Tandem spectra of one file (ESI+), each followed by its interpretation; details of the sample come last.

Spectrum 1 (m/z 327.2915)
{"peak_mz": [81.069,83.084,97.029,97.100,107.086,109.102,123.118,133.100,141.125,165.126,168.073,179.144,185.156,193.140,236.993,245.220,268.146,284.916,285.116,290.253,299.259,299.330,300.267,303.687,309.159,311.253,311.296,325.285], "y": [13,8,6,6,6,11,13,8,16,6,6,7,6,5,6,5,5,5,6,6,100,7,5,8,6,5,12,5], "ion": ["C6H9+","","C5H5O2+","C7H13+","C8H11+","","","C10H13+ (C10H26O3 lost)","","C11H17O+ (C9H22O2 lost)","","","","","","","","","","","C18H35O3+ (C2H4 lost)","","","","","","",""]}
Interpretation: Ion formula probably C20H39O3+. A better scan would help confirm this. Estimated probability 0.81. Eluted at 641 s.

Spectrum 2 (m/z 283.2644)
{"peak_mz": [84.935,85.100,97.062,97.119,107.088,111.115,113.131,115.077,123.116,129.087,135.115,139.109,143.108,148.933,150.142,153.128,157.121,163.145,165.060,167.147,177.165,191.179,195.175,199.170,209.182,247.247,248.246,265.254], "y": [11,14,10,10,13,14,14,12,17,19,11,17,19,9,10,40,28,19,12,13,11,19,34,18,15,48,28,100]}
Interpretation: The ion is C18H35O2+. Eluted at 635 s.

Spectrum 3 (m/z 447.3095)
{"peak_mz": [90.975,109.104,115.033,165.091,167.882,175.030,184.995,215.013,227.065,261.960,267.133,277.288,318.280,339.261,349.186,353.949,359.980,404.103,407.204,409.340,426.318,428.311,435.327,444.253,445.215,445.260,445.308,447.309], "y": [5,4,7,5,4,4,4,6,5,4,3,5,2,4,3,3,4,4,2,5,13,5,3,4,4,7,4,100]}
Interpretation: Ion formula probably C27H43O5+. A better scan would help confirm this. Eluted at 655 s.

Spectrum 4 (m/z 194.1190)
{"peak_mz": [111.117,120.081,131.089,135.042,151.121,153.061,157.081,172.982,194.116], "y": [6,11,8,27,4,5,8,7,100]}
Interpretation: Ion formula probably C11H16NO2+. A better scan would help confirm this. Eluted at 635 s.

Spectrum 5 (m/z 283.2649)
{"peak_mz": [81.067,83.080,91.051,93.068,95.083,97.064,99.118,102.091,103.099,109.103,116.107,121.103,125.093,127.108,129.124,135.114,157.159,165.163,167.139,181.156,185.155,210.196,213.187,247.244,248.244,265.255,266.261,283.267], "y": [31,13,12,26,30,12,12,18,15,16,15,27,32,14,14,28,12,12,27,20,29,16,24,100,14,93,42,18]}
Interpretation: Ion formula probably C18H35O2+. Eluted at 632 s.

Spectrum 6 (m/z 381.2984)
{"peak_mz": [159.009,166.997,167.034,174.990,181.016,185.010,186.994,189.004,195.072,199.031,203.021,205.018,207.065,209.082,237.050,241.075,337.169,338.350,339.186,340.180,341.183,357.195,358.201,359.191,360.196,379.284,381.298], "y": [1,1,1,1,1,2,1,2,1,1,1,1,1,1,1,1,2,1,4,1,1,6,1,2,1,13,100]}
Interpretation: Ion formula probably C21H42NaO4+. A better scan would help confirm this. Eluted at 633 s.

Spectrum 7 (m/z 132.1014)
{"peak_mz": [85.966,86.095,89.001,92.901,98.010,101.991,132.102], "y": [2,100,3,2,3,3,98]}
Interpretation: The ion is C6H14NO2+. A better scan would help confirm this. Eluted at 659 s.

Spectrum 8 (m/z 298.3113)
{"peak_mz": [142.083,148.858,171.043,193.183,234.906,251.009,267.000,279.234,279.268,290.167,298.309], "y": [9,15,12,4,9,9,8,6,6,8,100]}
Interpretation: Ion formula probably C19H40NO+. Eluted at 653 s.

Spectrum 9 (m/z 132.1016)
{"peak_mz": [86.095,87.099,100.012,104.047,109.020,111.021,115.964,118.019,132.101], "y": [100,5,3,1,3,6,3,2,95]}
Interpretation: Ion formula probably C6H14NO2+. A better scan would help confirm this. Eluted at 660 s.

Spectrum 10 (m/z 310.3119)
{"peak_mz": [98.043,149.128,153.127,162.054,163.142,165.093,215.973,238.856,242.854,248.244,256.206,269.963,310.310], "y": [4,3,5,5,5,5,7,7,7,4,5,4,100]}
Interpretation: Ion formula probably C20H40NO+. A better scan would help confirm this. Eluted at 662 s.

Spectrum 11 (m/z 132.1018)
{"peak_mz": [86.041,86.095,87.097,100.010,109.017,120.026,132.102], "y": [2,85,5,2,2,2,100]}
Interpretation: Ion formula probably C6H14NO2+. A better scan would help confirm this. Eluted at 661 s.

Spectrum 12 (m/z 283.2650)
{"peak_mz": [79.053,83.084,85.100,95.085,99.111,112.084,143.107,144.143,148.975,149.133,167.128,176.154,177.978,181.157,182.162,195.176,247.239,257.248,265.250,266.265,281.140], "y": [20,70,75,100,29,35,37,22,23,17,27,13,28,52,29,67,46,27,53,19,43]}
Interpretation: The ion is C18H35O2+. A better scan would help confirm this. Eluted at 637 s.

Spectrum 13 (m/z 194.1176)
{"peak_mz": [135.045,153.138,161.948,170.959,170.981,194.118], "y": [19,5,6,2,3,100], "ion": ["C8H7O2+ (C3H9N lost)","","","","","C11H16NO2+ (precursor)"]}
Interpretation: Ion formula probably C11H16NO2+. Estimated probability 0.89. Eluted at 637 s.

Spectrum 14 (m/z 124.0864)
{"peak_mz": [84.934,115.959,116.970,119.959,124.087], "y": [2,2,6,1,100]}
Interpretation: The ion is C6H10N3+. A better scan would help confirm this. Eluted at 666 s.

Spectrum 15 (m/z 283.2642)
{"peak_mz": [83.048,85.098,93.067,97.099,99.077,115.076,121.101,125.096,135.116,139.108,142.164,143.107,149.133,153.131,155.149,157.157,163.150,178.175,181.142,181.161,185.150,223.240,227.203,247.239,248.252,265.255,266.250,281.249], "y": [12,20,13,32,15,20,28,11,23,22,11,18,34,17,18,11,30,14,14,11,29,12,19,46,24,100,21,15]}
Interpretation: The ion is C18H35O2+. Eluted at 636 s.

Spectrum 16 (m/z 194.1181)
{"peak_mz": [110.059,119.940,135.045,135.923,136.049,136.101,137.082,194.116], "y": [8,9,39,6,6,11,8,100], "ion": ["C6H8NO+ (C5H8O lost)","","C8H7O2+ (C3H9N lost)","","","","","C11H16NO2+ (precursor)"]}
Interpretation: Ion C11H16NO2+, likely [M+H]+ of C11H15NO2; structure open. Estimated probability 0.74. Eluted at 638 s.

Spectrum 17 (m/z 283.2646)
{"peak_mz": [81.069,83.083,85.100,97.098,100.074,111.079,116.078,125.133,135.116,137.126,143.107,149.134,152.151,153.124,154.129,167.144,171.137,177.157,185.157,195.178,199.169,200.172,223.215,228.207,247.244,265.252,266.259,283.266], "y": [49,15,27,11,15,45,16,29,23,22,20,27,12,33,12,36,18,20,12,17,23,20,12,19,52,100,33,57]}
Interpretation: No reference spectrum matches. No formula scored well. Neutral losses: H2O to 265.252. Fragments with one fitting formula: 143.107 C8H15O2+, 125.133 C9H17+. Eluted at 634 s.

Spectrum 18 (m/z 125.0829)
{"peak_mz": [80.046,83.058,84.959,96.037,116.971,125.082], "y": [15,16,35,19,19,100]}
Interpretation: Ion formula probably C5H9N4+. A better scan would help confirm this. Eluted at 639 s.

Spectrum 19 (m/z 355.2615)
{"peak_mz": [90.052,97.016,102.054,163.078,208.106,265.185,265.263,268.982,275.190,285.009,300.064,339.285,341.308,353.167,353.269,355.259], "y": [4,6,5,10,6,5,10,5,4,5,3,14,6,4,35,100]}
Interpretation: The ion is C22H36NaO2+. This ion alone may not settle the call. Eluted at 632 s.

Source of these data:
Source: Mus musculus
Instrument: maXis
Study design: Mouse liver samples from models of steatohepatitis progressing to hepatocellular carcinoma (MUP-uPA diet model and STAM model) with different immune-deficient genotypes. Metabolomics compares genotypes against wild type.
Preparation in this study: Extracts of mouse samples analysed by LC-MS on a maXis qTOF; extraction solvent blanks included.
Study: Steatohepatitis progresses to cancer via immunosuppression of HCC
